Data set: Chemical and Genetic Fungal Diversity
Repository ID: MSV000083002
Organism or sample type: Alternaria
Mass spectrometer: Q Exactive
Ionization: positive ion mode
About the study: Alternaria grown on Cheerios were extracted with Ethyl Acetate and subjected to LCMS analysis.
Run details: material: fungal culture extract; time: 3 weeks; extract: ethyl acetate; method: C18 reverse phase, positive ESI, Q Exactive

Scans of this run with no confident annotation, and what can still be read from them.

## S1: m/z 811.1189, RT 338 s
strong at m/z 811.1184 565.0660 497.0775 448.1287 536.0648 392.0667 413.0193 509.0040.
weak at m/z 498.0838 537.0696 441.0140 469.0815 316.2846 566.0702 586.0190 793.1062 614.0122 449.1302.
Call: No annotation.

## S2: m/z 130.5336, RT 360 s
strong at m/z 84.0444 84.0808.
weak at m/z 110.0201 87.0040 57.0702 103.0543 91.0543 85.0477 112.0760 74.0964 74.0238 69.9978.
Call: No annotation.

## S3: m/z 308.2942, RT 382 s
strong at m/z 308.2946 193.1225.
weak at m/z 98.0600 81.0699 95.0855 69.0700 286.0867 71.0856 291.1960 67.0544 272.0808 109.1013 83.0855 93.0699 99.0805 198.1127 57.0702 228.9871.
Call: Low-mass fragments fit 109.1013 C8H13+, 99.0805 C6H11O+, 98.0600 C5H8NO+, 95.0855 C7H11+, 93.0699 C7H9+, 83.0855 C6H11+, 81.0699 C6H9+, 71.0856 C5H11+, 69.0700 C5H9+, 67.0544 C5H7+, 57.0702 C4H9+.

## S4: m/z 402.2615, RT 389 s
strong at m/z 402.2630 [precursor] 342.2404 [C20H33NNaO2+ (C2H4O2 lost)].
weak at m/z 343.2438 311.2735 206.1176 320.2585 95.0838 81.0683 149.1325 135.1148.
Call: Ion C22H37NNaO4+, likely [M+Na]+ of C22H37NO4; structure open. Likely class: Prenol lipids.

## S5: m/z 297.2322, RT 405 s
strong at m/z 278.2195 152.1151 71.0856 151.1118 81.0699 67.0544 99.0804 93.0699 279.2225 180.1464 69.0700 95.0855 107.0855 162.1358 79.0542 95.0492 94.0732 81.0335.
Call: Low-mass fragments fit 107.0855 C8H11+, 95.0855 C7H11+, 95.0492 C6H7O+, 93.0699 C7H9+, 81.0699 C6H9+, 81.0335 C5H5O+, 79.0542 C6H7+, 71.0856 C5H11+, 69.0700 C5H9+, 67.0544 C5H7+.

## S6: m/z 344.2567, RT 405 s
strong at m/z 344.2564 [precursor] 163.0754 [C10H11O2+ (C10H24NNa lost)] 164.0788 105.0336 [C7H5O+] 60.0447 [C2H6NO+] 106.0369 88.0758 [C4H10NO+].
weak at m/z 109.1013 [C8H13+] 81.0700 [C6H9+] 95.0856 [C7H11+] 83.0856 [C6H11+] 300.2901 69.0701 [C5H9+] 97.1012 [C7H13+] 282.2795 67.0544 [C5H7+] 284.2950 57.0702 [C4H9+].
Call: Tentatively the lipid NAE 18:3 (C20H35NO2, [M+Na]+). Another ion of the same compound would help confirm this.

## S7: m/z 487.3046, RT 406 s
strong at m/z 409.2736 [C27H37O3+ (C2H6O3 lost)] 313.2163 [C21H29O2+ (C8H14O4 lost)] 190.0630 [C11H10O3+•] 341.2110 [C22H29O3+ (C7H14O3 lost)] 219.1745 [C15H23O+] 487.3043 [precursor] 391.2630 [C27H35O2+ (C2H8O4 lost)] 469.2946 [C29H41O5+ (H2O lost)] 427.2841 [C27H39O4+ (C2H4O2 lost)] 410.2771 390.0715 201.1639 [C15H21+] 203.1431 [C14H19O+] 446.1338 295.2055 [C21H27O+ (C8H16O5 lost)].
weak at m/z 314.2197 359.2219 [C22H31O4+ (C7H12O2 lost)] 123.0805 [C8H11O+].
Call: Ion C29H43O6+, likely [M+H]+ of C29H42O6; structure open.

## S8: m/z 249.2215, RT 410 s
strong at m/z 99.0441 249.2216 [precursor] 151.1118 [C10H15O+ (C7H14 lost)] 69.0700 [C5H9+ (C12H20O lost)] 95.0492 [C6H7O+ (C11H22 lost)] 81.0699 [C6H9+ (C11H20O lost)] 81.0335 [C5H5O+ (C12H24 lost)] 67.0544 [C5H7+ (C12H22O lost)] 95.0855 [C7H11+ (C10H18O lost)] 208.1168 109.1012 [C8H13+ (C9H16O lost)] 93.0699 [C7H9+ (C10H20O lost)] 185.1011 194.1065 133.1012 [C10H13+ (C7H16O lost)] 107.0856 [C8H11+ (C9H18O lost)].
weak at m/z 83.0491 [C5H7O+ (C12H22 lost)] 55.0546 [C4H7+ (C13H22O lost)].
Call: Ion formula C17H29O+; adduct and structure open.
